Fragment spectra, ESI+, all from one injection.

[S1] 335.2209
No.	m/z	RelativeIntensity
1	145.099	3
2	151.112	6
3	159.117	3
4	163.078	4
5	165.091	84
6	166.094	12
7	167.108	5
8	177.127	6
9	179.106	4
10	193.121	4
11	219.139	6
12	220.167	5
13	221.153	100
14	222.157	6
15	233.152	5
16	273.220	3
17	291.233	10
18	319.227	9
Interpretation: Tentative composition C20H31O4+. Observed at 181 s.
Annotated peaks: 151.112 = C10H15O+ loss of C10H16O3 | 165.091 = C10H13O2+ loss of C10H18O2 | 177.127 = C12H17O+ loss of C8H14O3 | 179.106 = C11H15O2+ loss of C9H16O2 | 221.153 = C14H21O2+ loss of C6H10O2 | 291.233 = C19H31O2+ loss of CO2

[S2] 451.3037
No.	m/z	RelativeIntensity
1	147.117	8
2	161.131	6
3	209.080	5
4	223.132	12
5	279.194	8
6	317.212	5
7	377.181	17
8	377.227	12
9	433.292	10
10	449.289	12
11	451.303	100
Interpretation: Tentative composition C24H44NaO6+. Observed at 221 s.
Annotated peaks: 147.117 = C11H15+ | 209.080 = C11H13O4+ | 223.132 = C13H19O3+ | 279.194 = C17H27O3+ loss of C7H17NaO3 | 377.227 = C20H34NaO5+ loss of C4H10O | 433.292 = C24H42NaO5+ loss of H2O | 451.303 = precursor

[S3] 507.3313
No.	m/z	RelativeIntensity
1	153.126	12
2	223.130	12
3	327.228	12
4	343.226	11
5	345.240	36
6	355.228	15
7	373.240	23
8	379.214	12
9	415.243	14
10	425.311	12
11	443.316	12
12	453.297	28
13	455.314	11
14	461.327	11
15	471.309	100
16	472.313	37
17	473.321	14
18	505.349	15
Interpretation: Tentative composition C29H47O7+. Observed at 221 s.
Annotated peaks: 153.126 = C10H17O+ | 343.226 = C22H31O3+ loss of C7H16O4 | 345.240 = C22H33O3+ loss of C7H14O4 | 443.316 = C28H43O4+ loss of CH2O2 + H2O | 453.297 = C29H41O4+ loss of 3 H2O | 461.327 = C28H45O5+ loss of CH2O2 | 471.309 = C29H43O5+ loss of 2 H2O

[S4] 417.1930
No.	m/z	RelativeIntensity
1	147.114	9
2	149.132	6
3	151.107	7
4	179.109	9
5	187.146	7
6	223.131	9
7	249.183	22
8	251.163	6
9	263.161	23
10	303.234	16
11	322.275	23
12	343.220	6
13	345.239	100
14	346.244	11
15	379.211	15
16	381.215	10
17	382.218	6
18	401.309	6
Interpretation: Small ions: 151.107 C5H15N2O3+. Observed at 228 s.

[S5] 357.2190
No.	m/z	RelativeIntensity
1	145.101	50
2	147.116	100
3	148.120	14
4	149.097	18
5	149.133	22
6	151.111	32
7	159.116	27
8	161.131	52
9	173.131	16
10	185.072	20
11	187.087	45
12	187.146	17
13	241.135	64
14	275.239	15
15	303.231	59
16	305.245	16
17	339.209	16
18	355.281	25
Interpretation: Small ions: 159.116 C12H15+, 151.111 C10H15O+, 147.116 C11H15+, 145.101 C11H13+. Observed at 231 s.

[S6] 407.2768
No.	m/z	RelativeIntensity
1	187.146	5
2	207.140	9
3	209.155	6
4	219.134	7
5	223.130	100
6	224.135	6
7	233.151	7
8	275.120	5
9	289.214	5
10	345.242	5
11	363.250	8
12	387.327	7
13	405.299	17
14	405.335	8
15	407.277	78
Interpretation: Tentative composition C22H40NaO5+. Observed at 231 s.
Annotated peaks: 223.130 = C11H20NaO3+ loss of C11H20O2 | 233.151 = C13H22NaO2+ loss of C9H18O3 | 289.214 = C17H30NaO2+ loss of C5H10O3 | 363.250 = C20H36NaO4+ loss of C2H4O | 407.277 = precursor

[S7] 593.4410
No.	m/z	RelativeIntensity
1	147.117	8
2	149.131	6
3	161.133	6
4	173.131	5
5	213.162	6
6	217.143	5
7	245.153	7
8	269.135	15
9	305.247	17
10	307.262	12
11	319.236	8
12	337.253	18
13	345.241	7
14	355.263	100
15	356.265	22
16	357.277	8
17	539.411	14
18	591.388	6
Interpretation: Likely formula C35H60O7 ([M+H]+, ion C35H61O7+). Much of the strong signal is not assigned to this ion. Observed at 232 s.

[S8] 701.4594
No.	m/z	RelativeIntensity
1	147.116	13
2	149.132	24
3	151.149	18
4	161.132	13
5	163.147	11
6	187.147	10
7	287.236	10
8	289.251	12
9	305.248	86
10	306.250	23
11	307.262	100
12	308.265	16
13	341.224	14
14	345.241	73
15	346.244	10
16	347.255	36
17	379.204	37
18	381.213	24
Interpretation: No confident match or formula. Observed at 233 s.

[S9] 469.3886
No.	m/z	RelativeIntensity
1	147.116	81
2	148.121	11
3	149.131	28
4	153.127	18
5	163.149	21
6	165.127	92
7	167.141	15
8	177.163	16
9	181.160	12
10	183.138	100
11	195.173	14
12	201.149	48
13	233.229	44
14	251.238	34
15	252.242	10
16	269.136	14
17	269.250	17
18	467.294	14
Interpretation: Likely formula C28H52O5 ([M+H]+, ion C28H53O5+). Likely class: Fatty Acyls. Observed at 234 s.
Annotated peaks: 147.116 = C11H15+ | 153.127 = C10H17O+ | 165.127 = C11H17O+ | 177.163 = C13H21+ | 183.138 = C11H19O2+ | 201.149 = C11H21O3+

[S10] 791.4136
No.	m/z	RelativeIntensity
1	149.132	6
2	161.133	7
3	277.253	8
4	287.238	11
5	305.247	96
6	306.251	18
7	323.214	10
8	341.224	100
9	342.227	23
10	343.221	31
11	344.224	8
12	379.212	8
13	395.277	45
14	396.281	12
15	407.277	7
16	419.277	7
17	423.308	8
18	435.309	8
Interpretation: No confident match or formula. Observed at 235 s.

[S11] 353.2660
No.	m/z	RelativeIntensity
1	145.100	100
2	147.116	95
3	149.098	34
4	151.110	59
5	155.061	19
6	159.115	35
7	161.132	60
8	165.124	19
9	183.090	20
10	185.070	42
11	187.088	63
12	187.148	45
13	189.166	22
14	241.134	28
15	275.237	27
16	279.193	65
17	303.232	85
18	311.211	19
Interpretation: Small ions: 147.116 C11H15+. Observed at 239 s.

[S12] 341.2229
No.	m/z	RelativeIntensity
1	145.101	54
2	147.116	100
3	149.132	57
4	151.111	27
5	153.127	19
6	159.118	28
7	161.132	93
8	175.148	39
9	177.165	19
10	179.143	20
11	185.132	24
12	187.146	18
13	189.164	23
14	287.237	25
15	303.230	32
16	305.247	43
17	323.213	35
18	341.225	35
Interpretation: Formula candidates: C21H29N2O2+ 0.91. Top candidate: [M+H]+ of C21H28N2O2. Assuming C21H29N2O2+: peaks explained: 189.164 C14H21+, 185.132 C14H17+, 179.143 C12H19O+, 175.148 C13H19+, 153.127 C10H17O+, 151.111 C10H15O+, 147.116 C11H15+, 145.101 C11H13+. Observed at 243 s.

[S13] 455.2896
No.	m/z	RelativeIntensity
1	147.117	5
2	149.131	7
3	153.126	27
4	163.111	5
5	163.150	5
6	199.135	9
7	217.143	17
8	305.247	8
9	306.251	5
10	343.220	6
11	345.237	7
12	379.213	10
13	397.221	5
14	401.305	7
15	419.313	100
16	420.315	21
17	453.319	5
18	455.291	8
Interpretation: Mass differences fit HCl to 419.313. Small ions: 147.117 C11H15+. Observed at 243 s.

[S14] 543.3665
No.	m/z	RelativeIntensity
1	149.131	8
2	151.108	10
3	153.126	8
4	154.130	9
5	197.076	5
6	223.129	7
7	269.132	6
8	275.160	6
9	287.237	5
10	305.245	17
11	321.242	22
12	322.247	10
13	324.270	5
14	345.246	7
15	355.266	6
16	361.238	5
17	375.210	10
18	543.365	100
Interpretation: Likely formula C31H52O6 ([M+Na]+, ion C31H52NaO6+). Likely class: Steroids and steroid derivatives. A better scan would help confirm this. Observed at 245 s.
Structure candidates for C31H52O6 [M+Na]+, most likely first: 0.19 CCC(C)(C)C(=O)OC1CCC2(C)C(C1)CC(O)C1C2CC(O)C2(C)C(C(C)CCC(=O)OC)CCC12 | 0.81 none of these
Annotated peaks: 151.108 = C8H16NaO+ | 223.129 = C11H20NaO3+ | 287.237 = C20H31O+ | 321.242 = C20H33O3+ | 361.238 = C22H33O4+ loss of C9H19NaO2 | 543.365 = precursor

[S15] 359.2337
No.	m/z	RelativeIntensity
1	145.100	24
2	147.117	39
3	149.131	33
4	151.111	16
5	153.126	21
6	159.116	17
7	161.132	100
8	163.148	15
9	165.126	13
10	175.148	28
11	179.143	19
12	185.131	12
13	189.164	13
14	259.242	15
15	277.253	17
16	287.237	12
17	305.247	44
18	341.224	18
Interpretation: Small ions: 159.116 C12H15+, 147.117 C11H15+, 145.100 C11H13+. Observed at 246 s.

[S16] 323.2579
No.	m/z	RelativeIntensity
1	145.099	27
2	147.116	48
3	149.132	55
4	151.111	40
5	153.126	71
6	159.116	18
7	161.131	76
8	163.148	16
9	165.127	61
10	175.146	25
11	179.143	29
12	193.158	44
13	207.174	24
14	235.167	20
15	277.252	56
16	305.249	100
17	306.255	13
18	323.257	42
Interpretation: Composition C20H35O3+; not identified further. Observed at 246 s.
Annotated peaks: 147.116 = C11H15+ loss of C9H20O3 | 151.111 = C10H15O+ loss of C10H20O2 | 159.116 = C12H15+ loss of C8H20O3 | 165.127 = C11H17O+ loss of C9H18O2 | 179.143 = C12H19O+ loss of C8H16O2 | 193.158 = C13H21O+ loss of C7H14O2 | 207.174 = C14H23O+ loss of C6H12O2 | 277.252 = C19H33O+ loss of CH2O2 | 323.257 = precursor

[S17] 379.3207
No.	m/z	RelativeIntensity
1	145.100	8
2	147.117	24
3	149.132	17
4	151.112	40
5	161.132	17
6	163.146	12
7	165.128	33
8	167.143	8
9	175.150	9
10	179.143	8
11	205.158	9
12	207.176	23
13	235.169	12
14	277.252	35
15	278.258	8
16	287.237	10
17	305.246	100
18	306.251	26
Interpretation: Likely formula C24H42O3 ([M+H]+, ion C24H43O3+). Observed at 246 s.
Annotated peaks: 145.100 = C11H13+ | 147.117 = C11H15+ | 151.112 = C10H15O+ | 165.128 = C11H17O+ | 167.143 = C11H19O+ | 179.143 = C12H19O+ | 205.158 = C14H21O+ loss of C10H22O2 | 235.169 = C15H23O2+ loss of C9H20O | 277.252 = C19H33O+ loss of C5H10O2

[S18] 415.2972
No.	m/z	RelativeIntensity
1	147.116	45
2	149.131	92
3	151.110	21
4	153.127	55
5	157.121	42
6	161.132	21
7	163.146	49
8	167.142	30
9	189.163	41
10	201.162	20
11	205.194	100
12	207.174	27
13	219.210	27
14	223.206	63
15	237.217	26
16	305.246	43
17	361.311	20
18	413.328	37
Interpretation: Small ions: 153.127 C10H17O+, 147.116 C11H15+. Observed at 250 s.

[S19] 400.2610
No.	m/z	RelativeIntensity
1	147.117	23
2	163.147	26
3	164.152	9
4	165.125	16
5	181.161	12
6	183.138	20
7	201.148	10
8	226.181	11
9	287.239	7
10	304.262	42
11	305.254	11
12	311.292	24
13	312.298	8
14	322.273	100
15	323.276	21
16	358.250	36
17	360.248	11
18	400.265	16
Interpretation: Formula candidates: C21H39NO4P+ 0.62. Assuming C21H39NO4P+: peaks explained: 358.250 C19H37NO3P+, 304.262 C20H34NO+, 147.117 C11H15+. Mass differences fit C2H2O to 358.250. Observed at 250 s.

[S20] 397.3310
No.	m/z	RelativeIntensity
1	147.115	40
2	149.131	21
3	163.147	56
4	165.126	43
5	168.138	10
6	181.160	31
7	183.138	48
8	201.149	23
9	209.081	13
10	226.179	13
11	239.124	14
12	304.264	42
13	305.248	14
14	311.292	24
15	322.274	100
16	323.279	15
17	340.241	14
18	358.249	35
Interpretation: Tentative composition C24H45O4+. Much of the strong signal is not assigned to this ion. Observed at 252 s.

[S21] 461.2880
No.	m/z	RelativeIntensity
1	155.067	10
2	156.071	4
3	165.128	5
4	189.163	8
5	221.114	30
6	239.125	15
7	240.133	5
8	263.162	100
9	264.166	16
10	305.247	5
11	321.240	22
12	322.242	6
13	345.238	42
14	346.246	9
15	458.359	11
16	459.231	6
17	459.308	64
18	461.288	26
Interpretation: Tentative composition C25H42NaO6+. Observed at 264 s.
Annotated peaks: 155.067 = C6H12NaO3+ | 165.128 = C11H17O+ | 189.163 = C14H21+ | 221.114 = C11H18NaO3+ | 239.125 = C11H20NaO4+ | 263.162 = C14H24NaO3+ loss of C11H18O3 | 321.240 = C18H34NaO3+ loss of C7H8O3 | 345.238 = C20H34NaO3+ loss of C5H8O3 | 461.288 = precursor

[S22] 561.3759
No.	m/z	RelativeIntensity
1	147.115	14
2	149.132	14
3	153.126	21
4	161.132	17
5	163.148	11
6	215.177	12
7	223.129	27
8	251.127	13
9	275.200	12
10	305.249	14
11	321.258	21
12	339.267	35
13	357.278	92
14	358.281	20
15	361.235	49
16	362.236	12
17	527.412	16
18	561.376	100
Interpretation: Unassigned. Observed at 267 s.

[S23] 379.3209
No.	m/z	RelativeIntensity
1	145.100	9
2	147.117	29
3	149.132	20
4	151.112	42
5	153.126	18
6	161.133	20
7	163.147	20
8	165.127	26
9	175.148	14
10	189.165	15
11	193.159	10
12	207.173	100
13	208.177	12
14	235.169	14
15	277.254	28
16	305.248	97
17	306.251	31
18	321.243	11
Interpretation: Likely formula C24H42O3 ([M+H]+, ion C24H43O3+). Observed at 278 s.
Annotated peaks: 145.100 = C11H13+ | 147.117 = C11H15+ | 151.112 = C10H15O+ | 165.127 = C11H17O+ | 175.148 = C13H19+ | 193.159 = C13H21O+ loss of C11H22O2 | 207.173 = C14H23O+ loss of C10H20O2 | 235.169 = C15H23O2+ loss of C9H20O | 321.243 = C20H33O3+ loss of C4H10

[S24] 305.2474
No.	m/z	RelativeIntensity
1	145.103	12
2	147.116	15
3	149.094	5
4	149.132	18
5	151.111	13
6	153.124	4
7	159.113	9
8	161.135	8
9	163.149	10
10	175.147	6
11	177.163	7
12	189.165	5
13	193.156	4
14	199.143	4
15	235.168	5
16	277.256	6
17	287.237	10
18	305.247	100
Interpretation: Likely formula C20H32O2 ([M+H]+, ion C20H33O2+). Observed at 280 s.

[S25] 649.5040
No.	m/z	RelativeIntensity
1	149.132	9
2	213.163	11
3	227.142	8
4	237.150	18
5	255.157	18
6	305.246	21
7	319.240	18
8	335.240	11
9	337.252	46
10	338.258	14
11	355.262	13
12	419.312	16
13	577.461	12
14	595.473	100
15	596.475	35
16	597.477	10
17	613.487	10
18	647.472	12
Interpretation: Tentative composition C39H69O7+. A better scan would help confirm this. Observed at 281 s.
Annotated peaks: 213.163 = C16H21+ | 227.142 = C16H19O+ | 337.252 = C24H33O+ | 355.262 = C24H35O2+ | 577.461 = C39H61O3+ loss of H8O4 | 595.473 = C39H63O4+ loss of 3 H2O

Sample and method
Mass spectrometer: maXis
Preparation in this study: Chemically synthesized acyl ester mixtures; LC-MS/MS on Bruker maXis HD Q-ToF, Kinetex polar C18 column, water/acetonitrile with 0.1% formic acid gradient, positive mode.
Study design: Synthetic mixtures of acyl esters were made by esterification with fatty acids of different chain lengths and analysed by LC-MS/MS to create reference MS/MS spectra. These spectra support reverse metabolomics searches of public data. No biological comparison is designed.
Run details: material: synthetic acyl ester mixture with fatty acid C20:2; method: LC-MS/MS, maXis Q-ToF, positive mode; run type: standard
Project: Synthetic mixtures of acyl esters
